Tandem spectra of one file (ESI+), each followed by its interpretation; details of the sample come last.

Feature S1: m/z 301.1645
83.0493;100 C5H7O+
101.0598;53 C5H9O2+
240.2325;13
183.1022;4 C10H15O3+ (loss of C5H10O3)
267.0087;1
81.0699;1
What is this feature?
Ion formula probably C15H25O6+. RT 244 s.
Candidates for C15H24O6 [M+H]+, with the chance of each: 4,8,12-triethyl-1,5,9-trioxacyclododecane-2,6,10-trione, CCC1CC(=O)OC(CC)CC(=O)OC(CC)CC(=O)O1 (0.10); 1,7,13-trioxacyclooctadecane-2,8,14-trione, O=C1CCCCOC(=O)CCCCOC(=O)CCCCO1 (0.04); something else (0.86)

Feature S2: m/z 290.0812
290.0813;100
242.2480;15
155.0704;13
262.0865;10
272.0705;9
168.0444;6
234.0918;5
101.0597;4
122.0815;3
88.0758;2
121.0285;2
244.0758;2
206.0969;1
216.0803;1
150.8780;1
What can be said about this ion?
C18H12NO3+; most likely C18H11NO3 as [M+H]+. No structure assigned. RT 247 s.

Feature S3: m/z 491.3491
353.2961;100 C24H37N2+ (loss of C4H10O5)
151.1232;99 C9H15N2+
282.2221;90 C20H28N+
336.2693;79
134.0965;62 C9H12N+
491.3494;48 precursor
81.0700;48 C6H9+
181.1338;44 C10H17N2O+
198.1273;37 C14H16N+
164.1072;36 C10H14NO+
144.0807;31 C10H10N+
95.0857;28 C7H11+
109.1012;26 C8H13+
146.0965;21 C10H12N+
107.0856;20 C8H11+
215.1545;19 C14H19N2+
159.1173;18 C12H15+
136.1121;17 C9H14N+
160.1126;17 C11H14N+
193.1336;17 C11H17N2O+
200.1432;16 C14H18N+
145.1013;15 C11H13+
What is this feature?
Ion formula probably C28H47N2O5+. RT 258 s.

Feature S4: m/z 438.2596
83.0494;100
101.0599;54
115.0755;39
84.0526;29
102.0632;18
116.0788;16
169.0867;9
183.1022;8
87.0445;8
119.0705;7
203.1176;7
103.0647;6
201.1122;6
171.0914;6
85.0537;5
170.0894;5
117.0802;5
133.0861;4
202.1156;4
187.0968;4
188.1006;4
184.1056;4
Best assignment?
Formula candidates: C22H36N3O6+ (score 0.12, explains 65%). Small ions: 171.0914 C11H11N2+, 169.0867 C9H13O3+, 119.0705 C5H11O3+, 115.0755 C6H11O2+, 101.0599 C5H9O2+, 87.0445 C4H7O2+, 83.0494 C5H7O+. RT 261 s.

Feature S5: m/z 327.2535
95.0856;100 C7H11+
81.0701;76 C6H9+
217.1954;71 C16H25+ (loss of C3H10O4)
109.1013;51 C8H13+
121.1012;33 C9H13+
133.1013;33 C10H13+ (loss of C9H22O4)
235.2059;29 C16H27O+ (loss of C3H8O3)
135.1168;28 C10H15+ (loss of C9H20O4)
309.2423;28 C19H33O3+ (loss of H2O)
123.1170;25 C9H15+
161.1325;25 C12H17+ (loss of C7H18O4)
119.0856;23 C9H11+
93.0701;22 C7H9+
107.0856;21 C8H11+
147.1168;21 C11H15+ (loss of C8H20O4)
91.0544;17 C7H7+
79.0546;16 C6H7+
83.0858;15 C6H11+
105.0700;15 C8H9+
137.1326;14 C10H17+ (loss of C9H18O4)
151.1481;14 C11H19+ (loss of C8H16O4)
127.1119;12 C8H15O+
Which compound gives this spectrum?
A weak lead: MG 16:2, C19H34O4, [M+H]+. RT 262 s.

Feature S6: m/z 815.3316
815.3292;100 precursor
281.0996;87 C12H18NaO6+
195.0629;53 C8H12NaO4+
367.1373;50
453.1710;30
539.2131;17 C26H35O12+
385.1494;16 C18H25O9+
299.1100;13 C12H20NaO7+
471.1841;11
213.0731;10 C8H14NaO5+
625.2479;10
643.2485;8
372.9974;6
127.9053;6
108.9288;5
Annotation?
Likely CC(O)CC(=O)OC(C)CC(=O)OC(C)CC(=O)OC(C)CC(=O)OC(C)CC(=O)OC(C)CC(=O)OC(C)CC(=O)OC(C)CC(=O)OC(C)CC(=O)O (C36H56O19, [M+Na]+). RT 268 s.
Candidates for C36H56O19 [M+Na]+, with the chance of each: CC(O)CC(=O)OC(C)CC(=O)OC(C)CC(=O)OC(C)CC(=O)OC(C)CC(=O)OC(C)CC(=O)OC(C)CC(=O)OC(C)CC(=O)OC(C)CC(=O)O (0.79); something else (0.21)

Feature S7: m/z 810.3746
155.0704;100 C8H11O3+
87.0441;14 C4H7O2+
173.0811;14 C8H13O4+
259.1180;13 C12H19O6+
241.1079;11 C12H17O5+
345.1544;11 C16H25O8+
277.1284;6 C12H21O7+
327.1447;4
725.3719;4
406.3707;3
363.1638;3
803.7643;3
339.0164;3
186.1370;3
105.0551;3
What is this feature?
Likely CC(O)CC(=O)OC(C)CC(=O)OC(C)CC(=O)OC(C)CC(=O)OC(C)CC(=O)OC(C)CC(=O)OC(C)CC(=O)OC(C)CC(=O)OC(C)CC(=O)O (C36H56O19, [M+NH4]+). RT 268 s.
Candidates for C36H56O19 [M+NH4]+, with the chance of each: CC(O)CC(=O)OC(C)CC(=O)OC(C)CC(=O)OC(C)CC(=O)OC(C)CC(=O)OC(C)CC(=O)OC(C)CC(=O)OC(C)CC(=O)OC(C)CC(=O)O (0.75); something else (0.25)

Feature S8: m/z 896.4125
155.0704;100 C8H11O3+
241.1066;16 C12H17O5+
259.1182;14 C12H19O6+
87.0443;12 C4H7O2+
345.1549;10 C16H25O8+
173.0811;8 C8H13O4+
327.1444;4
517.5554;3
815.5624;3
431.1853;3
451.4288;3
191.0912;3
237.0669;2
Which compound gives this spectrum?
Likely CC(O)CC(=O)OC(C)CC(=O)OC(C)CC(=O)OC(C)CC(=O)OC(C)CC(=O)OC(C)CC(=O)OC(C)CC(=O)OC(C)CC(=O)OC(C)CC(=O)OC(C)CC(=O)O (C40H62O21, [M+NH4]+). Likely class: Carboxylic acids and derivatives. RT 278 s.
Candidates for C40H62O21 [M+NH4]+, with the chance of each: CC(O)CC(=O)OC(C)CC(=O)OC(C)CC(=O)OC(C)CC(=O)OC(C)CC(=O)OC(C)CC(=O)OC(C)CC(=O)OC(C)CC(=O)OC(C)CC(=O)OC(C)CC(=O)O (0.71); something else (0.29)

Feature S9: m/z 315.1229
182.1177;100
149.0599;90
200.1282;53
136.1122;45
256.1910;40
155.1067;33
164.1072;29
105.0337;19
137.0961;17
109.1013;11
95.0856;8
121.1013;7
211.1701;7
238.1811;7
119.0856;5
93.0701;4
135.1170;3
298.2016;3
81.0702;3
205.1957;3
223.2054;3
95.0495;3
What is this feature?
Likely Diethylene glycol dibenzoate, O=C(OCCOCCOC(=O)c1ccccc1)c1ccccc1 (C18H18O5, [M+H]+). Much of the strong signal is not assigned to this ion. RT 281 s.

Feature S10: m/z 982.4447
155.0704;100 C8H11O3+
241.1067;24 C12H17O5+
259.1189;17 C12H19O6+
345.1554;10 C16H25O8+
173.0809;10 C8H13O4+
622.0071;6
560.1550;6
87.0442;5 C4H7O2+
535.9208;5
107.9889;5
279.1975;4
Annotation?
C44H72NO23+; most likely C44H68O23 as [M+NH4]+. No structure assigned. RT 287 s.
Candidates for C44H68O23 [M+NH4]+, with the chance of each: CC(O)CC(=O)OC(C)CC(=O)OC(C)CC(=O)OC(C)CC(=O)OC(C)CC(=O)OC(C)CC(=O)OC(C)CC(=O)OC(C)CC(=O)OC(C)CC(=O)OC(C)CC(=O)OC(C)CC(=O)O (in silico) (0.20); something else (0.80)

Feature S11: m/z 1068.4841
155.0704;100 C8H11O3+
241.1078;13 C12H17O5+
259.1182;10 C12H19O6+
345.1536;10 C16H25O8+
87.0442;9 C4H7O2+
173.0813;7 C8H13O4+
327.1445;6 C16H23O7+
634.8505;2
477.8955;2
488.9055;2
788.1603;2
363.8762;2
350.6887;2
419.8413;1
Annotation?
C48H78NO25+; most likely C48H74O25 as [M+NH4]+. No structure assigned. RT 295 s.
Candidates for C48H74O25 [M+NH4]+, with the chance of each: CC(O)CC(=O)OC(C)CC(=O)OC(C)CC(=O)OC(C)CC(=O)OC(C)CC(=O)OC(C)CC(=O)OC(C)CC(=O)OC(C)CC(=O)OC(C)CC(=O)OC(C)CC(=O)OC(C)CC(=O)OC(C)CC(=O)O (in silico) (0.21); something else (0.79)

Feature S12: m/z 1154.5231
155.0704;100 C8H11O3+
241.1078;19 C12H17O5+
345.1546;16 C16H25O8+
259.1174;8 C12H19O6+
173.0808;7 C8H13O4+
1099.7949;7
327.1439;6 C16H23O7+
431.4580;6
1133.3617;6
594.0309;5
570.1172;5
219.0515;5
484.2808;5
87.0444;5 C4H7O2+
What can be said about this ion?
C52H84NO27+; most likely C52H80O27 as [M+NH4]+. No structure assigned. RT 306 s.
Candidates for C52H80O27 [M+NH4]+, with the chance of each: CC(O)CC(=O)OC(C)CC(=O)OC(C)CC(=O)OC(C)CC(=O)OC(C)CC(=O)OC(C)CC(=O)OC(C)CC(=O)OC(C)CC(=O)OC(C)CC(=O)OC(C)CC(=O)OC(C)CC(=O)OC(C)CC(=O)OC(C)CC(=O)O (in silico) (0.19); something else (0.81)

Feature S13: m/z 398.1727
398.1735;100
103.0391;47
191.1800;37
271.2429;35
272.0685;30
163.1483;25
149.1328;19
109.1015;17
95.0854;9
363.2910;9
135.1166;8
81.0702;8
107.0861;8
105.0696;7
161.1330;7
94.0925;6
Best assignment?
Small ions: 163.1483 C12H19+, 161.1330 C12H17+, 149.1328 C11H17+, 135.1166 C10H15+, 109.1015 C8H13+, 107.0861 C8H11+, 105.0696 C8H9+, 103.0391 C4H7O3+, 95.0854 C7H11+, 81.0702 C6H9+. RT 308 s.

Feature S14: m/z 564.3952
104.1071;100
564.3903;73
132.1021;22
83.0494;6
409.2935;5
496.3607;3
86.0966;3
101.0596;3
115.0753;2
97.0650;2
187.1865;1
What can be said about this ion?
Small ions: 132.1021 C6H14NO2+, 104.1071 C5H14NO+, 83.0494 C5H7O+. Often a marker: 104.1071 (choline); isomers are possible. RT 311 s.

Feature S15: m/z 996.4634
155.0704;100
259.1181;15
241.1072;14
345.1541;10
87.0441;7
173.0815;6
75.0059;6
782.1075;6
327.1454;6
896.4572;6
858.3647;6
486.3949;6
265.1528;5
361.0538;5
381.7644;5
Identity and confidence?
Small ions: 155.0704 C8H11O3+, 87.0441 C4H7O2+. RT 314 s.

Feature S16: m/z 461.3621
401.2299;100
461.3631;41 precursor
165.0911;40 C10H13O2+
109.0649;28 C7H9O+
97.0648;24 C6H9O+
425.3415;22 C29H45O2+ (loss of 2 H2O)
341.2078;17
83.0859;17 C6H11+
81.0701;14 C6H9+
95.0855;12 C7H11+
109.1013;11 C8H13+
407.3322;10 C29H43O+ (loss of 3 H2O)
443.3510;9 C29H47O3+ (loss of H2O)
205.1225;8 C13H17O2+
269.1898;7
123.1168;6 C9H15+
135.1170;6 C10H15+
137.1324;6 C10H17+
121.1012;6 C9H13+
97.1009;6 C7H13+
107.0858;5 C8H11+
147.1165;5 C11H15+
Best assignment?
Ion formula probably C29H49O4+. RT 315 s.
Candidates for C29H48O4 [M+H]+, with the chance of each: Lexacalcitol, C=C1C(=CC=C2CCCC3(C)C2CCC3C(C)OCCCC(O)(CC)CC)CC(O)CC1O (0.47); CC(=CC(C)C1CCC2C3=CC(O)C4(O)CC(O)CCC4(C)C3(O)CCC21C)C(C)C(C)C (0.03); something else (0.50)

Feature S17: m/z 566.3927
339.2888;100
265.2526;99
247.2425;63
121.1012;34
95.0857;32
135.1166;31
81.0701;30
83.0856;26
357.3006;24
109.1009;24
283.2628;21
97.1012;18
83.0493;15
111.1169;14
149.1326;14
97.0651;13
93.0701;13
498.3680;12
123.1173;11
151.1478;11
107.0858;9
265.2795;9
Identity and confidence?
Formula candidates: C28H56NO10+ (score 0.10, explains 97%). Small ions: 151.1478 C11H19+, 149.1326 C11H17+, 135.1166 C10H15+, 123.1173 C9H15+, 121.1012 C9H13+, 111.1169 C8H15+, 109.1009 C8H13+, 107.0858 C8H11+, 97.1012 C7H13+, 97.0651 C6H9O+, 95.0857 C7H11+, 93.0701 C7H9+, 83.0856 C6H11+, 83.0493 C5H7O+, 81.0701 C6H9+. RT 317 s.

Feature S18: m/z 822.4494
83.0493;100 C5H7O+
101.0598;29 C5H9O2+
183.1017;28 C10H15O3+
169.0860;9 C9H13O3+
201.1114;8 C10H17O4+
301.1641;4
187.0967;4
283.1542;3
287.1483;3
269.1376;2
540.7067;2
339.0404;1
177.1510;1
99.9396;1
Identity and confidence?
Ion formula probably C39H68NO17+. RT 328 s.

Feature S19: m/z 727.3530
727.3500;100 precursor
309.1306;33 C14H22NaO6+
323.1446;30 C24H19O+
223.0945;20 C10H16NaO4+
209.0788;17 C9H14NaO4+
423.2000;14
337.1620;12 C16H26NaO6+
427.1971;11 C21H31O9+
409.1837;10 C19H30NaO8+
523.2518;9
241.1057;8 C10H18NaO5+
227.0901;8 C9H16NaO5+
262.8264;7
412.7100;7
87.0780;6
193.8982;6
149.8222;5
Annotation?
C34H56NaO15+; most likely C34H56O15 as [M+Na]+. No structure assigned. Likely class: Carboxylic acids and derivatives. This ion alone may not settle the call. RT 328 s.

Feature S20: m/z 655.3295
655.3290;100 precursor
337.1621;34 C16H26NaO6+
223.0941;32 C10H16NaO4+
323.1463;26 C15H24NaO6+
237.1098;21 C11H18NaO4+
437.2145;21 C21H34NaO8+
341.1572;21 C15H26NaO7+
241.1047;20 C10H18NaO5+
441.2097;14 C20H34NaO9+
537.2664;12 C26H42NaO10+ (loss of C5H10O3)
541.2631;6
423.1997;5
141.0518;3 C5H10NaO3+
411.3538;1
281.0508;1
282.8983;1
342.9516;1
289.1187;1
280.9585;1
Identity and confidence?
Tentatively COC(=O)C(OC(=O)C(OC(=O)C(OC(=O)C(OC(=O)C(OC(=O)C(O)C(C)C)C(C)C)C(C)C)C(C)C)C(C)C)C(C)C (C31H52O13, [M+Na]+). Likely class: Carboxylic acids and derivatives. RT 331 s.
Candidates for C31H52O13 [M+Na]+, with the chance of each: COC(=O)C(OC(=O)C(OC(=O)C(OC(=O)C(OC(=O)C(OC(=O)C(O)C(C)C)C(C)C)C(C)C)C(C)C)C(C)C)C(C)C (0.64); something else (0.36)

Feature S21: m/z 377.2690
285.2210;100 C20H29O+ (loss of C3H8O3)
377.2686;94 precursor
267.2108;78 C20H27+ (loss of C3H10O4)
201.1637;51 C15H21+ (loss of C8H16O4)
159.1166;43 C12H15+
187.1480;43 C14H19+ (loss of C9H18O4)
131.0854;40 C10H11+
173.1326;39 C13H17+
145.1016;38 C11H13+
89.0598;36
81.0701;33 C6H9+
161.1323;31 C12H17+
119.0857;30 C9H11+
133.1013;29 C10H13+
175.1483;28 C13H19+
121.1010;27 C9H13+
135.1167;26 C10H15+
195.1225;26
183.1174;26 C14H15+ (loss of C9H22O4)
95.0856;25 C7H11+
109.1012;25 C8H13+
185.1321;24 C14H17+ (loss of C9H20O4)
Which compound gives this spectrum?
Likely the lipid MG 20:5 (C23H36O4, [M+H]+). RT 341 s.

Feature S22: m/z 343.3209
97.1012;100 C7H13+
83.0857;64 C6H11+
111.1168;47 C8H15+
75.0443;39 C3H7O2+
93.0547;38 C3H9O3+
85.1012;17 C6H13+
125.1323;9 C9H17+
81.0702;8 C6H9+
95.0855;6 C7H11+
307.6916;4
109.1013;3
308.8926;3
What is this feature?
Likely the lipid MG O-18:1 (C21H42O3, [M+H]+). RT 345 s.

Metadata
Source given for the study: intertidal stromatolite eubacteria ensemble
Mass spectrometer: Q Exactive
Preparation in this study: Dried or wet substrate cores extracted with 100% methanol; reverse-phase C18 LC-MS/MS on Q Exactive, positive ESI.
Core depth: top
Material: stromatolite substrate core
Method: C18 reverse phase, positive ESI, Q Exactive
Extract: methanol (100%)
Project: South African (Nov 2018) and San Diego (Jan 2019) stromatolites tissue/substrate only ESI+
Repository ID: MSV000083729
